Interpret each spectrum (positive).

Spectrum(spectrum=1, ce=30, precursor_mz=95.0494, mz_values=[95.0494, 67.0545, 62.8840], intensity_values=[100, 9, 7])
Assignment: [M+H]+ of C6H6O; best candidate, uncertain: Phenol, Oc1ccccc1. A better scan would help confirm this. Observed at 385 s.
Candidates for C6H6O [M+H]+, with the chance of each: Phenol, Oc1ccccc1 (0.64); bicyclo[2.2.0]hex-5-en-2-one, O=C1CC2C=CC12 (0.03); something else (0.33)
Assigned peaks: 95.0494: precursor; 67.0545: C5H7+ (CO lost)

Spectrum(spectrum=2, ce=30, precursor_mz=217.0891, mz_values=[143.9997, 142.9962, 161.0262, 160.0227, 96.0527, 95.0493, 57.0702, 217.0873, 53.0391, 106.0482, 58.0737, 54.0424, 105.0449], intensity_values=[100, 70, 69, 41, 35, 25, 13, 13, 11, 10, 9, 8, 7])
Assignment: Probably not a sample metabolite as such: magnesium adduct ion, MgC4H16N3O4Na+. Observed at 385 s.

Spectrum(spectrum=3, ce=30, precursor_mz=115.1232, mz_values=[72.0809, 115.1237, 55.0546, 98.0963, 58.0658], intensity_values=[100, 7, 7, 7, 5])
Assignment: Ion C6H15N2+, likely [M+H]+ of C6H14N2; structure open. Observed at 386 s.
Candidates for C6H14N2 [M+H]+, with the chance of each: 2,4,5-trimethylimidazolidine, CC1NC(C)C(C)N1 (0.04); 2-methyl-1,3-diazepane, CC1NCCCCN1 (0.04); N'-ethenylbutane-1,4-diamine, C=CNCCCCN (0.04); 2-(aziridin-1-yl)-2-methylpropan-1-amine, CC(C)(CN)N1CC1 (0.03); something else (0.85)
Assigned peaks: 115.1237: precursor; 98.0963: C6H12N+ (NH3 lost); 72.0809: C4H10N+ (C2H5N lost); 58.0658: C3H8N+ (C3H7N lost); 55.0546: C4H7+ (C2H8N2 lost)

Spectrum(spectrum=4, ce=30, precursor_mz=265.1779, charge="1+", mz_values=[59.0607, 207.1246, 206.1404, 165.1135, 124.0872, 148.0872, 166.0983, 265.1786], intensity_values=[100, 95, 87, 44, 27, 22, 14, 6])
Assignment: Candidate ion formulas, none certain: C12H21N6O+ 0.64. The first would be C12H20N6O as [M+H]+. If C12H21N6O+: assigned ions: 207.1246 C10H15N4O+, 206.1404 C10H16N5+, 166.0983 C8H12N3O+, 165.1135 C8H13N4+, 148.0872 C8H10N3+, 124.0872 C6H10N3+, 59.0607 C2H7N2+. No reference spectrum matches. Observed at 387 s.

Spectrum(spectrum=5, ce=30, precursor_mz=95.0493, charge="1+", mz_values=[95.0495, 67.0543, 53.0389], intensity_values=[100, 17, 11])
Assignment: Ion C6H7O+, likely [M+H]+ of C6H6O; structure open. Observed at 388 s.
Candidates for C6H6O [M+H]+, with the chance of each: Phenol, Oc1ccccc1 (0.41); bicyclo[2.2.0]hex-5-en-2-one, O=C1CC2C=CC12 (0.04); something else (0.55)
Assigned peaks: 95.0495: precursor; 67.0543: C5H7+ (CO lost); 53.0389: C4H5+ (C2H2O lost)

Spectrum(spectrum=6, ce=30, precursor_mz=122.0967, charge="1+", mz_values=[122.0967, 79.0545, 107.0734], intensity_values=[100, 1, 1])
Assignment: Ion C8H12N+, likely [M+H]+ of C8H11N; structure open. A better scan would help confirm this. Observed at 389 s.
Candidates for C8H11N [M+H]+, with the chance of each: 2,4,6-Trimethylpyridine, Cc1cc(C)nc(C)c1 (0.37); 2,6-Xylidine, Cc1cccc(C)c1N (0.06); something else (0.57)
Assigned peaks: 122.0967: precursor; 107.0734: C7H9N+•; 79.0545: C6H7+ (C2H5N lost)

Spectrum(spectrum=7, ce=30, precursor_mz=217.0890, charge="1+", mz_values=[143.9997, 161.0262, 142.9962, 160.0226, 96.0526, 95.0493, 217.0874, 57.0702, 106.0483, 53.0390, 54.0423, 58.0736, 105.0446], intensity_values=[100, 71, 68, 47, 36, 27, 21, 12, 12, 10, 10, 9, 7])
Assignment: Probably not a sample metabolite as such: magnesium adduct ion, MgC4H16N3O4Na+. Observed at 389 s.

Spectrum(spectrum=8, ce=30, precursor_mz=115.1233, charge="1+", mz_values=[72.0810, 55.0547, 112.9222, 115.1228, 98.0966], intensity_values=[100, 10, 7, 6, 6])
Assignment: Ion C6H15N2+, likely [M+H]+ of C6H14N2; structure open. Observed at 389 s.
Candidates for C6H14N2 [M+H]+, with the chance of each: 2,4,5-trimethylimidazolidine, CC1NC(C)C(C)N1 (0.04); 2-methyl-1,3-diazepane, CC1NCCCCN1 (0.04); N'-ethenylbutane-1,4-diamine, C=CNCCCCN (0.04); 2-(aziridin-1-yl)-2-methylpropan-1-amine, CC(C)(CN)N1CC1 (0.03); something else (0.85)
Assigned peaks: 115.1228: precursor; 98.0966: C6H12N+ (NH3 lost); 72.0810: C4H10N+ (C2H5N lost); 55.0547: C4H7+ (C2H8N2 lost)

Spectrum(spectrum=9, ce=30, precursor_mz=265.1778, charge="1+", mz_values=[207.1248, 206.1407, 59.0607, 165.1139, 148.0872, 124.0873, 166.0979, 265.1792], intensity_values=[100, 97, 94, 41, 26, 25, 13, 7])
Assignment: Candidate ion formulas, none certain: C12H21N6O+ 0.64. The first would be C12H20N6O as [M+H]+. If C12H21N6O+: peaks explained: 207.1248 C10H15N4O+, 206.1407 C10H16N5+, 166.0979 C8H12N3O+, 165.1139 C8H13N4+, 148.0872 C8H10N3+, 124.0873 C6H10N3+, 59.0607 C2H7N2+. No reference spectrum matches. Observed at 390 s.

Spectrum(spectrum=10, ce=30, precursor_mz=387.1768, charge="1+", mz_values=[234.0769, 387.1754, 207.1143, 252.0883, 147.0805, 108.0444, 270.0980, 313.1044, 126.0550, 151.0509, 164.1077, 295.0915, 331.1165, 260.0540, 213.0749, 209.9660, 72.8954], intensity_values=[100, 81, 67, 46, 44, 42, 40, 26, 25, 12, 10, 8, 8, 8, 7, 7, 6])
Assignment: Tentative composition C17H27N2O8+. Observed at 391 s.

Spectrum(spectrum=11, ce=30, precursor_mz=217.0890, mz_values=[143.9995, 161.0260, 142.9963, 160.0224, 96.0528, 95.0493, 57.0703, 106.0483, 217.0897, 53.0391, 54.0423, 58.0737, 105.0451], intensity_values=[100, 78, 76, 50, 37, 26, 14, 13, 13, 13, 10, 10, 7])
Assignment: Probably not a sample metabolite as such: magnesium adduct ion, MgC4H16N3O4Na+. Observed at 392 s.

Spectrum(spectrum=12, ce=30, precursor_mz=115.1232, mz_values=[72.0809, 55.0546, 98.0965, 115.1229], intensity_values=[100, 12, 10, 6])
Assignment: Ion C6H15N2+, likely [M+H]+ of C6H14N2; structure open. Observed at 392 s.
Candidates for C6H14N2 [M+H]+, with the chance of each: 2,4,5-trimethylimidazolidine, CC1NC(C)C(C)N1 (0.04); 2-methyl-1,3-diazepane, CC1NCCCCN1 (0.04); N'-ethenylbutane-1,4-diamine, C=CNCCCCN (0.04); 2-(aziridin-1-yl)-2-methylpropan-1-amine, CC(C)(CN)N1CC1 (0.03); something else (0.85)
Assigned peaks: 115.1229: precursor; 98.0965: C6H12N+ (NH3 lost); 72.0809: C4H10N+ (C2H5N lost); 55.0546: C4H7+ (C2H8N2 lost)

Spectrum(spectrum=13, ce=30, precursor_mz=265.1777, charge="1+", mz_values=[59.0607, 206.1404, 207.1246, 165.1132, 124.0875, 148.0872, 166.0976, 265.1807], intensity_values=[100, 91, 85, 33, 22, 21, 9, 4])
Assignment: Candidate ion formulas, none certain: C12H21N6O+ 0.61. The first would be C12H20N6O as [M+H]+. If C12H21N6O+: fragments: 207.1246 C10H15N4O+, 206.1404 C10H16N5+, 166.0976 C8H12N3O+, 165.1132 C8H13N4+, 148.0872 C8H10N3+, 124.0875 C6H10N3+, 59.0607 C2H7N2+. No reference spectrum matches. Observed at 394 s.

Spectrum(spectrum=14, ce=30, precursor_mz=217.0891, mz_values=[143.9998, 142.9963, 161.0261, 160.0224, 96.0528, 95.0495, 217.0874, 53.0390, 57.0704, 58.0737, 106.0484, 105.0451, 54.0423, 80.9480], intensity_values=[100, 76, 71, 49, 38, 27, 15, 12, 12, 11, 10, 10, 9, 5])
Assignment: Probably not a sample metabolite as such: magnesium adduct ion, MgC4H16N3O4Na+. Observed at 395 s.

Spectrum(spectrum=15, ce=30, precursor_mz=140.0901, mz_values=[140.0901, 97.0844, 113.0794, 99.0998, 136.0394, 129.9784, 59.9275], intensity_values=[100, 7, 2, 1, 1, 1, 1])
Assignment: Mass differences fit HCN to 113.0794, HNCO to 97.0844. No confident formula. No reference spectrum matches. Observed at 396 s.

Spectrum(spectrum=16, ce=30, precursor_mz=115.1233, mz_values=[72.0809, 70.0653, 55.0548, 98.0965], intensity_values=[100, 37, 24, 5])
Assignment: Ion C6H15N2+, likely [M+H]+ of C6H14N2; structure open. Observed at 396 s.
Candidates for C6H14N2 [M+H]+, with the chance of each: 2,4,5-trimethylimidazolidine, CC1NC(C)C(C)N1 (0.04); 2-methyl-1,3-diazepane, CC1NCCCCN1 (0.04); N'-ethenylbutane-1,4-diamine, C=CNCCCCN (0.04); 2-(aziridin-1-yl)-2-methylpropan-1-amine, CC(C)(CN)N1CC1 (0.03); something else (0.85)
Assigned peaks: 98.0965: C6H12N+ (NH3 lost); 72.0809: C4H10N+ (C2H5N lost); 70.0653: C4H8N+ (C2H7N lost); 55.0548: C4H7+ (C2H8N2 lost)

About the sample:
Organism: Homo sapiens
Acquired on: Thermo Q Exactive Plus Orbitrap
Method: HILIC, positive mode
Material: jejunum lumen supernatant
Time: time point 1
Sample metadata: factor: Time point 1
Data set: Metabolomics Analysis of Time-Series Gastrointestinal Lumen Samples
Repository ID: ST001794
